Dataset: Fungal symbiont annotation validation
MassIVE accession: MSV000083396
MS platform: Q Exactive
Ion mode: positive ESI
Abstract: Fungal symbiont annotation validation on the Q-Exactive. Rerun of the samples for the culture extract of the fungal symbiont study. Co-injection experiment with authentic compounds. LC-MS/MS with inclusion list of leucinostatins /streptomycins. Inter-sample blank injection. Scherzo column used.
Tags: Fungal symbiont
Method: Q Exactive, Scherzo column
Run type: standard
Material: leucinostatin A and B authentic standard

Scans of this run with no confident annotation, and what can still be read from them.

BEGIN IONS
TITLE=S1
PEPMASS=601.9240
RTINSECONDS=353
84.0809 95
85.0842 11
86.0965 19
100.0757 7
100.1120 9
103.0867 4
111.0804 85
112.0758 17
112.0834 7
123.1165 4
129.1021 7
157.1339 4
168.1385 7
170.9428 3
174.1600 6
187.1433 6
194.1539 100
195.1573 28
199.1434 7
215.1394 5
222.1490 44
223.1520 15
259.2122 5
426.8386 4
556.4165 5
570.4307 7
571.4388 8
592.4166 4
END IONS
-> Formula: undetermined. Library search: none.

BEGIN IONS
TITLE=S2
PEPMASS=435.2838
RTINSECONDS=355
84.0809 67 C5H10N+
111.0804 84 C7H11O+
194.1538 100 C12H20NO+
222.1491 43 C13H20NO2+
END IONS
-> Tentative composition C24H39N2O5+.

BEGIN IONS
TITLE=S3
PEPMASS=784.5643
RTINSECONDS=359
74.9327 3
86.0965 22 C5H12N+
102.0912 9 C5H12NO+
112.0756 14 C6H10NO+
112.8469 4
115.0866 6 C5H11N2O+
129.1022 6 C6H13N2O+
140.1071 4
157.1340 6 C8H17N2O+
174.1605 8 C8H20N3O+
187.1439 86 C9H19N2O2+
199.1439 6 C10H19N2O2+
215.1391 100 C10H19N2O3+
227.1733 4 C8H19N8+
328.2226 43 C16H30N3O4+
364.2178 5
423.2955 5
441.3042 8
662.6802 6
784.5650 58 precursor
END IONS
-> Tentative composition C38H74N9O8+.

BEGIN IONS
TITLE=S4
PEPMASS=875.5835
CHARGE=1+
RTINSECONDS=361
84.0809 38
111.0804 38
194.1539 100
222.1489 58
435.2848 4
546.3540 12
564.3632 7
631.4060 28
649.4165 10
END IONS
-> Formula: undetermined. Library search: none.

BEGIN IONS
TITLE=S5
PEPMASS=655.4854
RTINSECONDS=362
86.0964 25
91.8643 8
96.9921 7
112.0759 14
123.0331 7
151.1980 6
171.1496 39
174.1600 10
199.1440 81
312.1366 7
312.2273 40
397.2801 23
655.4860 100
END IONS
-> Formula: undetermined. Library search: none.

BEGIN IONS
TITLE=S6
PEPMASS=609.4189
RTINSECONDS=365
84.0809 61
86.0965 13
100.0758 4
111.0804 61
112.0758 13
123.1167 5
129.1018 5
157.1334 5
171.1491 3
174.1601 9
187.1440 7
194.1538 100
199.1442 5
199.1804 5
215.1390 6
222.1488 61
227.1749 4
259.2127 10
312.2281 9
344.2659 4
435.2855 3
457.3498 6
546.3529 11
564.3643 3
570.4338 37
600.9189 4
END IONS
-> Formula: undetermined. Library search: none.

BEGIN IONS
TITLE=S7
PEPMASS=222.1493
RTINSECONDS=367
84.0809 76 C5H10N+ (C8H10O2 lost)
93.0700 5 C7H9+ (C6H11NO2 lost)
111.0805 100 C7H11O+ (C6H9NO lost)
147.9673 5
153.9818 5
163.0400 6
194.1539 37 C12H20NO+ (CO lost)
END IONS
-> Tentative composition C13H20NO2+. Possibly formed in the source.

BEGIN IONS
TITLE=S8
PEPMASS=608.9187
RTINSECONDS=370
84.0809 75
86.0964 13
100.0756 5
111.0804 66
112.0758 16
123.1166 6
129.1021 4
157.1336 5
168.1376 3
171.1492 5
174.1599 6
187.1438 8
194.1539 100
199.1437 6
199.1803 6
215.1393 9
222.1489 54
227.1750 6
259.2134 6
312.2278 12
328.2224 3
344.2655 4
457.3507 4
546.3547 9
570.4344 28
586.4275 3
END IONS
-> Formula: undetermined. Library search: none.
